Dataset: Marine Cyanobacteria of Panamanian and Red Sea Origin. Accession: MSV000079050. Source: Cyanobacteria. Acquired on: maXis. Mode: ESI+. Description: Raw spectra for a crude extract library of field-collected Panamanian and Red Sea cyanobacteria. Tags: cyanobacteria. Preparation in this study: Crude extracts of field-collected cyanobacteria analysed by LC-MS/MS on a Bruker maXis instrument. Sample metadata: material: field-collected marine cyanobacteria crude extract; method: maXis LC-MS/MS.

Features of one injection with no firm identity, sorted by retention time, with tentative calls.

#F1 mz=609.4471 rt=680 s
DOMINANT (>60%): 307.2257 [C19H31O3+]	609.4521 [precursor]. MAJOR (25-60%): 308.2318. MINOR (5-25%): 121.1001 [C9H13+]	133.1015 [C10H13+]	135.1178 [C10H15+]	145.1012 [C11H13+]	147.1184 [C11H15+]	157.0993	161.1314 [C12H17+]	163.1468 [C12H19+]	171.1183 [C13H15+]	183.1167 [C14H15+]	187.1514	199.1494 [C15H19+]	201.1628 [C15H21+]	215.1762	223.1494 [C17H19+]	225.1643 [C17H21+]	227.1774 [C17H23+]	231.1767 [C16H23O+]	237.1655 [C18H21+]	267.2257	285.2254	311.2544	333.2605	359.2592 [C23H35O3+]	607.4373.
Interpretation: Ion formula probably C39H61O5+.

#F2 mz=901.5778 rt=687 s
DOMINANT (>60%): 591.2577 [C35H35N4O5+]	901.5836 [precursor]. MAJOR (25-60%): 559.2301 [C34H31N4O4+]	563.2628 [C34H35N4O4+]	592.2637	623.2856 [C36H39N4O6+]. MINOR (5-25%): 391.2780	485.2349	486.2128 [C32H28N3O2+]	515.2468	531.2391 [C33H31N4O3+]	532.2418 [C30H34N3O6+]	537.3885	538.3907	564.2669	575.2650 [C35H35N4O4+]	590.2569 [C37H36NO6+]	593.2664	607.2503 [C35H35N4O6+]	622.2786	624.2930	625.2917	733.5351	841.5106 [C54H69N2O6+ (loss of C2H8N2)]	869.5538 [C55H73N4O5+ (loss of CH4O)]	870.5533	899.7620. TRACE (<5%): 565.2917 [C37H41O5+].
Interpretation: C56H77N4O6+; most likely C56H76N4O6 as [M+H]+. No structure assigned.
Chance of each structure for C56H76N4O6 [M+H]+: C=CC1=C(C)C2=NC1=CC1=NC(=CC3=C(C)C4=C(O)C(OC)(C(=O)OC)C(=C5NC(=C2)C(C)C5CCC(=O)OCC=C(C)CCCC(C)CCCC(C)CCCC(C)C)C4=N3)C(CC)=C1C 0.19; something else 0.81

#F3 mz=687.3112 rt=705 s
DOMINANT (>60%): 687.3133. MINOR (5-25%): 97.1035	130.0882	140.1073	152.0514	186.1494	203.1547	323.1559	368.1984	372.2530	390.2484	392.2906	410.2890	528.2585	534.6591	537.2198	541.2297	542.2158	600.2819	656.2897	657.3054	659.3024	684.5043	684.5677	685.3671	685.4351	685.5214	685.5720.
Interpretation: Ion formula C39H44N4NaO6+; adduct and structure open. This ion alone may not settle the call.

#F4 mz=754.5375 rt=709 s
DOMINANT (>60%): 754.5450 [precursor]. MAJOR (25-60%): 578.5099 [C34H69NNaO4+]	579.5171. MINOR (5-25%): 49.0527	132.0640 [C5H10NO3+]	169.1666	184.0742	203.1553	236.2374	475.3576 [C26H51O7+]	496.2259	697.4747	750.6614	751.4219	751.4938	752.5397	752.6330.
Interpretation: C40H77NNaO10+; most likely C40H77NO10 as [M+Na]+. No structure assigned. Likely class: Sphingolipids. This ion alone may not settle the call.

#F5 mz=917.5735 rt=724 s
DOMINANT (>60%): 917.5793 [precursor]. MAJOR (25-60%): 579.2585 [C34H35N4O5+]	580.2645 [C36H38NO6+]	639.2809 [C36H39N4O7+]	640.2838. MINOR (5-25%): 480.2477	503.2430	521.2481	552.2709	553.2728	565.2404 [C33H33N4O5+]	566.2446	581.2653	607.2535 [C35H35N4O6+]	637.3048 [C37H41N4O6+]	638.2679	641.2916 [C36H41N4O7+]	858.5805 [C55H76N3O5+ (loss of CHNO2)]	915.5797. TRACE (<5%): 465.2233	466.2254	504.2441	522.2520	537.2715	551.2615 [C33H35N4O4+]	567.2391 [C35H35O7+]	608.2589	799.5405.
Interpretation: Ion formula probably C56H77N4O7+.
Chance of each structure for C56H76N4O7 [M+H]+: C=Cc1c(C)c2cc3nc(c4c5nc(cc6[nH]c(cc1[nH]2)c(C)c6CC)C(C)=C5C(=O)OC4(OC)C(=O)OC)C(CCC(=O)OCC=C(C)CCCC(C)CCCC(C)CCCC(C)C)C3C 0.50; something else 0.50

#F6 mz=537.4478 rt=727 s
DOMINANT (>60%): 311.2585 [C19H35O3+]	519.4419 [C33H59O4+ (loss of H2O)]. MAJOR (25-60%): 283.2258 [C17H31O3+]	312.2636	537.4501 [precursor]. MINOR (5-25%): 109.1005 [C8H13+]	123.9753	135.1162 [C10H15+]	140.1093	191.1742	209.1924 [C14H25O+]	218.0356	219.2119 [C16H27+]	227.0965	237.2201 [C16H29O+]	284.2289	313.2642	329.2788	336.7900	445.4074 [C30H53O2+ (loss of C3H8O3)]	463.4094 [C30H55O3+ (loss of C3H6O2)]	471.8134	520.4420	521.4467	535.2640	535.5185. TRACE (<5%): 138.1399	535.3995.
Interpretation: Ion formula probably C33H61O5+.

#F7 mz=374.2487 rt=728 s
DOMINANT (>60%): 374.2507 [precursor]. MINOR (5-25%): 91.0526 [C7H7+]	105.0684 [C8H9+]	106.0797	115.0543 [C9H7+]	131.0885 [C7H15S+]	152.0473	158.1064	180.0892	269.2662	330.2140	342.2275 [C22H32NS+ (loss of CH4O)]. TRACE (<5%): 119.0843 [C9H11+]	372.2343.
Interpretation: [M+H]+ of C23H35NOS; a weak lead is Curacin A, C=CCC(CCC(C)=CC=CCCC=CC1CSC(C2CC2C)=N1)OC or something close to it.
Chance of each structure for C23H35NOS [M+H]+: Curacin A, C=CCC(CCC(C)=CC=CCCC=CC1CSC(C2CC2C)=N1)OC 0.36; C=CCCC1=NC(C=CCCC=CC=C(C)CCC(CC=C)OC)CS1 0.12; C=CCC(CCC(C)=CC=CCCC=Cc1csc(C(C)(C)C)n1)OC 0.05; something else 0.47

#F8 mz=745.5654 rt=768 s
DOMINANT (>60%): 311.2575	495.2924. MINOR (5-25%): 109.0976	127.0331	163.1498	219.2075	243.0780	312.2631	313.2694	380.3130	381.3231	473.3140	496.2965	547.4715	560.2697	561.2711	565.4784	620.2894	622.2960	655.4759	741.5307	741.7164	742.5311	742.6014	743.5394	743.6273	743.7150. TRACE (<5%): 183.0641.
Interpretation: Ion formula probably C41H79NO8P+. What was isolated is the M+1 isotope of that ion.
